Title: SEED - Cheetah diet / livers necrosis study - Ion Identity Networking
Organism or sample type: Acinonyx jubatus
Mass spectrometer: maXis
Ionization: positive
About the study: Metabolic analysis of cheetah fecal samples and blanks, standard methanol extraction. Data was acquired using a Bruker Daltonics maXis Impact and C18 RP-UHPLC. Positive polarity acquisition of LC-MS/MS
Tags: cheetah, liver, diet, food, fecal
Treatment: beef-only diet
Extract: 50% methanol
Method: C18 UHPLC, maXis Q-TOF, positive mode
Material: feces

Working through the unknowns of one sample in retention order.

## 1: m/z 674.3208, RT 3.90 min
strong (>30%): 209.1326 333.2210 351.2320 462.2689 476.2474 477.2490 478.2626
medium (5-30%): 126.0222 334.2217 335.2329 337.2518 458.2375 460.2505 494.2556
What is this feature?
Best ion formula, uncertain: C32H52NO12S+. Confidence 0.59.
Assigned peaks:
- m/z 126.0222 C2H8NO3S+
- m/z 209.1326 C16H17+
- m/z 333.2210 C24H29O+
- m/z 337.2518 C24H33O+
- m/z 351.2320 C24H31O2+
- m/z 458.2375 C22H36NO9+
- m/z 460.2505 C26H38NO4S+
- m/z 478.2626 C26H40NO5S+
- m/z 494.2556 C26H40NO6S+
Ranked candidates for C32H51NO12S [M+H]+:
- 0.08 CC(CCC(=O)NCCS(=O)(=O)O)C1CCC2C3C(O)CC4=CC(=O)CCC4(C)C3CC(OC3OC(CO)C(O)C(O)C3O)C12C (in silico)
- 0.04 CC(CCC(=O)NCCS(=O)(=O)O)C1CCC2C3C(OC4OC(CO)C(O)C(O)C4O)CC4=CC(=O)CCC4(C)C3CC(O)C12C (in silico)
- 0.88 none of these

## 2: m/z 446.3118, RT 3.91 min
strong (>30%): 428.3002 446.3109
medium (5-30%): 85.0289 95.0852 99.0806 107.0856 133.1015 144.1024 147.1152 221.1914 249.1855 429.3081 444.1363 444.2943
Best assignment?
Tentatively the lipid CAR 16:1;O3 (C23H43NO7, [M+H]+). Confidence 0.67.
Assigned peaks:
- m/z 85.0289 C4H5O2+
- m/z 95.0852 C7H11+
- m/z 99.0806 C6H11O+
- m/z 107.0856 C8H11+
- m/z 133.1015 C10H13+
- m/z 144.1024 C7H14NO2+
- m/z 428.3002 C23H42NO6+ (H2O lost)
- m/z 446.3109 precursor

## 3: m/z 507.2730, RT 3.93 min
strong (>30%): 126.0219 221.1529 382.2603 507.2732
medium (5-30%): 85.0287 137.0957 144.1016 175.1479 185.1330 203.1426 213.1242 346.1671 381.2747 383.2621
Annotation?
Best ion formula, uncertain: C23H43N2O8S+. Confidence 0.51.
Assigned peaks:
- m/z 85.0287 C4H5O2+
- m/z 126.0219 C2H8NO3S+
- m/z 137.0957 C9H13O+
- m/z 144.1016 C7H14NO2+
- m/z 175.1479 C13H19+
- m/z 185.1330 C14H17+
- m/z 203.1426 C14H19O+
- m/z 213.1242 C10H17N2O3+
- m/z 221.1529 C14H21O2+
- m/z 346.1671 C16H28NO5S+
- m/z 381.2747 C21H37N2O4+
- m/z 382.2603 C21H36NO5+
- m/z 507.2732 precursor

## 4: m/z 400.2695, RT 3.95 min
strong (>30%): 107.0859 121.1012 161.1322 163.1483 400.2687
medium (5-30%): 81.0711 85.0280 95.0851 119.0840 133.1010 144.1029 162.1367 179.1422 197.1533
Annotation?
Likely formula C21H37NO6 ([M+H]+, ion C21H38NO6+). Confidence 0.72.
Assigned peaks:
- m/z 85.0280 C4H5O2+
- m/z 95.0851 C7H11+
- m/z 107.0859 C8H11+
- m/z 121.1012 C9H13+
- m/z 133.1010 C10H13+
- m/z 144.1029 C7H14NO2+
- m/z 161.1322 C12H17+
- m/z 163.1483 C12H19+
- m/z 179.1422 C12H19O+
- m/z 197.1533 C12H21O2+
- m/z 400.2687 precursor

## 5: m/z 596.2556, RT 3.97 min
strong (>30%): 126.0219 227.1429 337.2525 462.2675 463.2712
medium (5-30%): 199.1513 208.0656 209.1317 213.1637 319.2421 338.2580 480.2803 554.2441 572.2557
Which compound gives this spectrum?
Ion formula C26H46NO10S2+; adduct and structure open. Class: Steroids and steroid derivatives. Confidence 0.97.
Assigned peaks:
- m/z 126.0219 C2H8NO3S+
- m/z 199.1513 C12H23S+
- m/z 209.1317 C16H17+
- m/z 213.1637 C16H21+
- m/z 227.1429 C16H19O+
- m/z 319.2421 C24H31+
- m/z 337.2525 C24H33O+
- m/z 554.2441 C24H44NO9S2+ (C2H2O lost)

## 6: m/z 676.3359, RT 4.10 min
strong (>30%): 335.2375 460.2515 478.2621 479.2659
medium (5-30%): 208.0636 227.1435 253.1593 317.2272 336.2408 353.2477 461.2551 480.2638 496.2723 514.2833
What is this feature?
Likely formula C32H53NO12S ([M+H]+, ion C32H54NO12S+). Class: Steroids and steroid derivatives. Confidence 0.83.
Assigned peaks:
- m/z 208.0636 C7H14NO4S+
- m/z 227.1435 C16H19O+
- m/z 253.1593 C18H21O+
- m/z 317.2272 C24H29+
- m/z 335.2375 C24H31O+
- m/z 353.2477 C24H33O2+
- m/z 478.2621 C26H40NO5S+
- m/z 496.2723 C26H42NO6S+
- m/z 514.2833 C26H44NO7S+

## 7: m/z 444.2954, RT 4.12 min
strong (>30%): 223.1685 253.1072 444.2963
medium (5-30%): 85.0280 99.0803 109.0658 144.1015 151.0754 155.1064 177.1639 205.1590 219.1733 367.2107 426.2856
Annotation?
Best ion formula, uncertain: C23H42NO7+. Confidence 0.59.
Assigned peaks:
- m/z 85.0280 C4H5O2+
- m/z 99.0803 C6H11O+
- m/z 109.0658 C7H9O+
- m/z 144.1015 C7H14NO2+
- m/z 151.0754 C9H11O2+
- m/z 155.1064 C9H15O2+
- m/z 177.1639 C13H21+
- m/z 205.1590 C14H21O+
- m/z 223.1685 C14H23O2+
- m/z 367.2107 C20H31O6+ (C3H11NO lost)
- m/z 426.2856 C23H40NO6+ (H2O lost)
- m/z 444.2963 precursor

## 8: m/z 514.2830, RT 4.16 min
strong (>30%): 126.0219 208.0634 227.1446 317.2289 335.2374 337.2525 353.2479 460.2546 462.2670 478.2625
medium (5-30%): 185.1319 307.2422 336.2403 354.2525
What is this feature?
[M+H]+ of C26H43NO7S; best candidate, uncertain: 7-oxo-taurodeoxycholate, CC(CCC(=O)NCCS(=O)(=O)O)C1CCC2C3C(=O)CC4CC(O)CCC4(C)C3CC(O)C12C. Class: Steroids and steroid derivatives. Confidence 0.68.
Assigned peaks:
- m/z 126.0219 C2H8NO3S+
- m/z 185.1319 C14H17+
- m/z 208.0634 C7H14NO4S+
- m/z 307.2422 C23H31+
- m/z 317.2289 C21H33S+
- m/z 335.2374 C24H31O+
- m/z 337.2525 C24H33O+
- m/z 353.2479 C24H33O2+
- m/z 478.2625 C26H40NO5S+ (2 H2O lost)
Ranked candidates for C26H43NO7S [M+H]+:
- 0.68 7-oxo-taurodeoxycholate, CC(CCC(=O)NCCS(=O)(=O)O)C1CCC2C3C(=O)CC4CC(O)CCC4(C)C3CC(O)C12C
- 0.32 none of these

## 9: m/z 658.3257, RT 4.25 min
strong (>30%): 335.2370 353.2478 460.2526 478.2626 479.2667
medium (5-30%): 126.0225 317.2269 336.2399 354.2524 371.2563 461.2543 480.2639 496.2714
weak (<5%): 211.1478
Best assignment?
Likely formula C32H51NO11S ([M+H]+, ion C32H52NO11S+). Class: Steroids and steroid derivatives. Confidence 0.88.
Assigned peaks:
- m/z 126.0225 C2H8NO3S+
- m/z 211.1478 C16H19+
- m/z 317.2269 C24H29+
- m/z 335.2370 C24H31O+
- m/z 353.2478 C24H33O2+
- m/z 478.2626 C26H40NO5S+
- m/z 480.2639 C22H42NO8S+
- m/z 496.2714 C26H42NO6S+
Ranked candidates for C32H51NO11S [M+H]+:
- 0.15 CC(CCC(=O)NCCS(=O)(=O)O)C1CCC2C3C(OC4OC(CO)C(O)C(O)C4O)CC4=CC(=O)CCC4(C)C3CCC12C (in silico)
- 0.85 none of these

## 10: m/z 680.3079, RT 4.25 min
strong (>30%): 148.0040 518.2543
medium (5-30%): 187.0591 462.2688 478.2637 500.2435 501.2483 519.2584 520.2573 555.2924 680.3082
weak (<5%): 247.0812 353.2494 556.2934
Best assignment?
Best ion formula, uncertain: C32H51NNaO11S+. Confidence 0.69.
Assigned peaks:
- m/z 148.0040 C2H7NNaO3S+
- m/z 247.0812 C10H15O7+
- m/z 353.2494 C19H38NaO2S+
- m/z 500.2435 C26H39NNaO5S+
- m/z 518.2543 C26H41NNaO6S+
- m/z 555.2924 C30H44NaO8+
- m/z 680.3082 precursor

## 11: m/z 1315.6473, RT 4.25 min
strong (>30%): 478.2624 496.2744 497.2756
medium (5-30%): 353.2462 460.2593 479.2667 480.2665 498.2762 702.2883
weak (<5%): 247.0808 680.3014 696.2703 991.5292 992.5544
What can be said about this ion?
Likely formula C32H51NO11S ([2M+H]+, ion C64H103N2O22S2+). This ion alone may not settle the call. Confidence 0.71.
Assigned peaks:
- m/z 460.2593 C19H42NO9S+
- m/z 478.2624 C26H40NO5S+

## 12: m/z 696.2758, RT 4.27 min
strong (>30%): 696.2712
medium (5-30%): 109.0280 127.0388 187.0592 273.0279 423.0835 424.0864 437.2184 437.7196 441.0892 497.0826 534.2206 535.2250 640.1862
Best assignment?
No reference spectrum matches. No formula scored well. By mass alone: 127.0388 C6H7O3+.

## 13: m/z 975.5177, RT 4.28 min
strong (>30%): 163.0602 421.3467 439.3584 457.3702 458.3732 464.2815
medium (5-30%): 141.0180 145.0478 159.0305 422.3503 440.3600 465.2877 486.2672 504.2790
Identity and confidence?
Likely formula C48H78O20 ([M+H]+, ion C48H79O20+).

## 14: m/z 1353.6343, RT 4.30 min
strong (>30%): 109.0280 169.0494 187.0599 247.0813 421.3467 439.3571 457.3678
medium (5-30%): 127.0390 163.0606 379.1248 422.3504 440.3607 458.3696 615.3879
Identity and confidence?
Best ion formula, uncertain: C63H101O31+. Class: Organooxygen compounds. Confidence 0.89.
Assigned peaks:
- m/z 109.0280 C6H5O2+
- m/z 127.0390 C6H7O3+
- m/z 163.0606 C6H11O5+
- m/z 169.0494 C8H9O4+
- m/z 187.0599 C8H11O5+
- m/z 247.0813 C10H15O7+
- m/z 379.1248 C15H23O11+
- m/z 421.3467 C30H45O+
- m/z 439.3571 C30H47O2+
- m/z 457.3678 C30H49O3+

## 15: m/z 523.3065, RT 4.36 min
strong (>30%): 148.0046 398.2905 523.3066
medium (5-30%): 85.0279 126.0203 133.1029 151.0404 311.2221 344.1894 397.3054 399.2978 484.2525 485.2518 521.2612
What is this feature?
Best ion formula, uncertain: C24H47N2O8S+. This scan alone may not settle the call.

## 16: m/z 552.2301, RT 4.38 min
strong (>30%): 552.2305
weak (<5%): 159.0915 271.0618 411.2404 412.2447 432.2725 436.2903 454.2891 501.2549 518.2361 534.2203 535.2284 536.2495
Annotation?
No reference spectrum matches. Candidate ion formulas, none certain: C24H34N5O10+ (score 0.16, explains 54%). Precursor loses H2O to 534.2203. By mass alone: 159.0915 C10H11N2+.

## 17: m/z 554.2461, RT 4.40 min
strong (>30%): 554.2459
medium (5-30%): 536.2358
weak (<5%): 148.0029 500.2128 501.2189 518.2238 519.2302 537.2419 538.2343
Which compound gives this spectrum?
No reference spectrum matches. Candidate ion formulas, none certain: C34H37NO4P+ (score 0.68, explains 92%); C23H40NO14+ (score 0.31, explains 92%). Precursor loses H2O to 536.2358, 2 H2O to 518.2238, 3 H2O to 500.2128.

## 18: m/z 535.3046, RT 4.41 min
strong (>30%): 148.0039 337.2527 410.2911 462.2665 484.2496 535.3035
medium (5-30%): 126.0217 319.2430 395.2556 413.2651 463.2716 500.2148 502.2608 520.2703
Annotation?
Likely formula C25H46N2O8S ([M+H]+, ion C25H47N2O8S+). This scan alone may not settle the call. Confidence 0.76.
Assigned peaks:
- m/z 126.0217 C2H8NO3S+
- m/z 319.2430 C24H31+
- m/z 395.2556 C21H35N2O5+
- m/z 410.2911 C23H40NO5+
- m/z 413.2651 C21H37N2O6+
- m/z 484.2496 C25H40O7S+•
- m/z 502.2608 C25H42O8S+•
- m/z 535.3035 precursor
Ranked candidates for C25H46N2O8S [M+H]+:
- 0.16 C[N+](C)(C)CC(CC(=O)[O-])OC(=O)CCCCCCCC=CCCCCCC(=O)NCCS(=O)(=O)O (in silico)
- 0.84 none of these

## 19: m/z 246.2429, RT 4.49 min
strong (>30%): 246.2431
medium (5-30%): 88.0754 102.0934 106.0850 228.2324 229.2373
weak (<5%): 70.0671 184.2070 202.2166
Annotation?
Ion formula C14H32NO2+; adduct and structure open. This scan alone may not settle the call. Confidence 0.98.
Assigned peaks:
- m/z 202.2166 C12H28NO+ (C2H4O lost)
- m/z 228.2324 C14H30NO+ (H2O lost)
- m/z 246.2431 precursor

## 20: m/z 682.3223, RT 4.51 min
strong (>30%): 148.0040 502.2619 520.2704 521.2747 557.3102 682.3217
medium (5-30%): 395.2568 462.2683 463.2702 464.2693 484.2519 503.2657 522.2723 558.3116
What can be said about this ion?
Likely formula C32H53NO11S ([M+Na]+, ion C32H53NNaO11S+). Class: Steroids and steroid derivatives. Confidence 0.89.
Assigned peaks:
- m/z 148.0040 C2H7NNaO3S+
- m/z 395.2568 C24H36NaO3+
- m/z 464.2693 C22H42NO7S+
- m/z 484.2519 C22H39NNaO9+
- m/z 502.2619 C22H41NNaO10+
- m/z 520.2704 C26H43NNaO6S+
- m/z 682.3217 precursor
Ranked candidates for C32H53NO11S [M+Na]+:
- 0.14 CC(CCC(=O)NCCS(=O)(=O)O)C1CCC2C3C(=O)CC4CC(OC5OC(CO)C(O)C(O)C5O)CCC4(C)C3CCC12C (in silico)
- 0.04 CC(CCC(=O)NCCS(=O)(=O)O)C1CCC2C3C(OC4OC(CO)C(O)C(O)C4O)CC4CC(=O)CCC4(C)C3CCC12C (in silico)
- 0.82 none of these

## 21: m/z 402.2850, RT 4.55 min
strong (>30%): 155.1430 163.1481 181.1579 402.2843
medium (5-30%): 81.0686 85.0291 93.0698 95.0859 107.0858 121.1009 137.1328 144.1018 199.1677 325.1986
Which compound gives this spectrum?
Likely formula C21H39NO6 ([M+H]+, ion C21H40NO6+). Confidence 0.88.
Assigned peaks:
- m/z 85.0291 C4H5O2+
- m/z 93.0698 C7H9+
- m/z 95.0859 C7H11+
- m/z 107.0858 C8H11+
- m/z 121.1009 C9H13+
- m/z 137.1328 C10H17+
- m/z 144.1018 C7H14NO2+
- m/z 155.1430 C10H19O+
- m/z 163.1481 C12H19+
- m/z 181.1579 C12H21O+
- m/z 402.2843 precursor

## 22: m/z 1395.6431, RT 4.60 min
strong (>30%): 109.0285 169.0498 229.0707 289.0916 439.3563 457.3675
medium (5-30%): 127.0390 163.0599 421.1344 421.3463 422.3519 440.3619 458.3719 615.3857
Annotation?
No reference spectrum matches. No formula scored well. By mass alone: 169.0498 C8H9O4+, 127.0390 C6H7O3+, 109.0285 C6H5O2+.

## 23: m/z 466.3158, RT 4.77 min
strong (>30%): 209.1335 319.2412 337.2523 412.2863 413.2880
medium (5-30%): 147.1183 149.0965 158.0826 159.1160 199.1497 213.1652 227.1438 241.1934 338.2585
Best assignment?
[M+H]+ of C26H43NO6, probably glycocholic acid, CC(CCC(=O)NCC(=O)O)C1CCC2C3C(O)CC4CC(O)CCC4(C)C3CC(O)C12C. Class: Steroids and steroid derivatives. Confidence 0.86.
Assigned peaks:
- m/z 149.0965 C10H13O+
- m/z 159.1160 C12H15+
- m/z 209.1335 C16H17+
- m/z 227.1438 C16H19O+
- m/z 319.2412 C24H31+
- m/z 337.2523 C24H33O+
- m/z 412.2863 C26H38NO3+ (3 H2O lost)
Ranked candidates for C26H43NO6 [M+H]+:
- 0.86 glycocholic acid, CC(CCC(=O)NCC(=O)O)C1CCC2C3C(O)CC4CC(O)CCC4(C)C3CC(O)C12C
- 0.14 none of these

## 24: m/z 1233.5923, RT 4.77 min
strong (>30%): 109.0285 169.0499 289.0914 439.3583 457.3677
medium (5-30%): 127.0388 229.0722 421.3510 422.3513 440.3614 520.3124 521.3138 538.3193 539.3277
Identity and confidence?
Likely formula C59H92O27 ([M+H]+, ion C59H93O27+). Class: Organooxygen compounds. Confidence 0.88.
Assigned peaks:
- m/z 109.0285 C6H5O2+
- m/z 127.0388 C6H7O3+
- m/z 169.0499 C8H9O4+
- m/z 289.0914 C12H17O8+
- m/z 421.3510 C23H49O6+
- m/z 439.3583 C30H47O2+
- m/z 457.3677 C30H49O3+
Ranked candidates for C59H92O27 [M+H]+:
- 0.12 CC(=O)OCC1OC(OC2C(O)COC(OC3C(O)C(C)(C)CC4C5=CCC6C7(C)CCC(OC8OC(C(=O)O)C(O)C(O)C8OC8OC(CO)C(O)C(O)C8O)C(C)(CO)C7CCC6(C)C5(C)CCC43C)C2O)C(O)C(OC(C)=O)C1OC(C)=O (in silico)
- 0.05 CC(=O)OCC1OC(OC2C(O)COC(OC3C(O)C(C)(C)CC4C5=CCC6C7(C)CCC(OC8OC(C(=O)O)C(O)C(O)C8OC8OC(CO)C(O)C(O)C8O)C(C)(CO)C7CCC6(C)C5(C)CCC43C)C2O)C(OC(C)=O)C(OC(C)=O)C1O (in silico)
- 0.83 none of these

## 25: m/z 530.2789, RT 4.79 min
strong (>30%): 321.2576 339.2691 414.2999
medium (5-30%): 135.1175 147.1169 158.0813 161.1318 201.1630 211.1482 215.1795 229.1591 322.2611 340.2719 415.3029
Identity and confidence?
Ion formula C26H44NO8S+; adduct and structure open.

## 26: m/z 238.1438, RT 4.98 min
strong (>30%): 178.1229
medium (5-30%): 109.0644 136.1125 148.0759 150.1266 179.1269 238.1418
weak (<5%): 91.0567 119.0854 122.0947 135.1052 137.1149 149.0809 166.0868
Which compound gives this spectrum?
Likely formula C13H19NO3 ([M+H]+, ion C13H20NO3+). Confidence 0.85.
Assigned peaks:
- m/z 109.0644 C7H9O+
- m/z 119.0854 C9H11+
- m/z 136.1125 C9H14N+
- m/z 148.0759 C9H10NO+ (C4H10O2 lost)
- m/z 178.1229 C11H16NO+ (C2H4O2 lost)
- m/z 238.1418 precursor

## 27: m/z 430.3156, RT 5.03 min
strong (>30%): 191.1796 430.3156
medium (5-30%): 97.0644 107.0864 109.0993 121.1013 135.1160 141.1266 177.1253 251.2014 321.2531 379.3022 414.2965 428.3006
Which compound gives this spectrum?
Ion formula C23H44NO6+; adduct and structure open. This scan alone may not settle the call. Confidence 0.92.
Assigned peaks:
- m/z 97.0644 C6H9O+
- m/z 107.0864 C8H11+
- m/z 121.1013 C9H13+
- m/z 135.1160 C10H15+
- m/z 141.1266 C9H17O+
- m/z 191.1796 C14H23+
- m/z 251.2014 C16H27O2+
- m/z 430.3156 precursor

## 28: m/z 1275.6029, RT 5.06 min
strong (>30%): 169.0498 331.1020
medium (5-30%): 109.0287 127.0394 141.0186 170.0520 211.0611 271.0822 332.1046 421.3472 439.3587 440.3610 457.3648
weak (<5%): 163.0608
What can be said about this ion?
[M+H]+ of C61H94O28; probably Soyasaponin Af, CC(=O)OCC1OC(OC2C(O)COC(OC3C(O)C(C)(C)CC4C5=CCC6C7(C)CCC(OC8OC(C(=O)O)C(O)C(O)C8OC8OC(CO)C(O)C(O)C8O)C(C)(CO)C7CCC6(C)C5(C)CCC43C)C2O)C(OC(C)=O)C(OC(C)=O)C1OC(C)=O or a near isomer. Class: Organooxygen compounds. Confidence 0.78.
Assigned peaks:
- m/z 109.0287 C6H5O2+
- m/z 127.0394 C6H7O3+
- m/z 141.0186 C6H5O4+
- m/z 163.0608 C6H11O5+
- m/z 169.0498 C8H9O4+
- m/z 211.0611 C10H11O5+
- m/z 271.0822 C12H15O7+
- m/z 331.1020 C14H19O9+
- m/z 421.3472 C30H45O+
- m/z 439.3587 C30H47O2+
Ranked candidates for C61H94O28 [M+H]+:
- 0.78 Soyasaponin Af, CC(=O)OCC1OC(OC2C(O)COC(OC3C(O)C(C)(C)CC4C5=CCC6C7(C)CCC(OC8OC(C(=O)O)C(O)C(O)C8OC8OC(CO)C(O)C(O)C8O)C(C)(CO)C7CCC6(C)C5(C)CCC43C)C2O)C(OC(C)=O)C(OC(C)=O)C1OC(C)=O
- 0.22 none of these

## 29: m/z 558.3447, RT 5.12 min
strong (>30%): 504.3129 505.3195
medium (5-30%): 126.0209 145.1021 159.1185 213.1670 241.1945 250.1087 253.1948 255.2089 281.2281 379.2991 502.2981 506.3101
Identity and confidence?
Likely formula C29H51NO7S ([M+H]+, ion C29H52NO7S+). Class: Steroids and steroid derivatives. Confidence 0.90.
Assigned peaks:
- m/z 145.1021 C11H13+
- m/z 213.1670 C13H25S+
- m/z 241.1945 C18H25+
- m/z 253.1948 C19H25+
- m/z 379.2991 C27H39O+
- m/z 504.3129 C29H46NO4S+ (3 H2O lost)
- m/z 505.3195 C26H49O7S+ (C3H3N lost)
Ranked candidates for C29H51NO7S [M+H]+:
- 0.44 CC(CCCC(C)C1CCC2C3C(O)CC4CC(O)CCC4(C)C3CC(O)C12C)C(=O)NCCS(=O)(=O)O
- 0.56 none of these
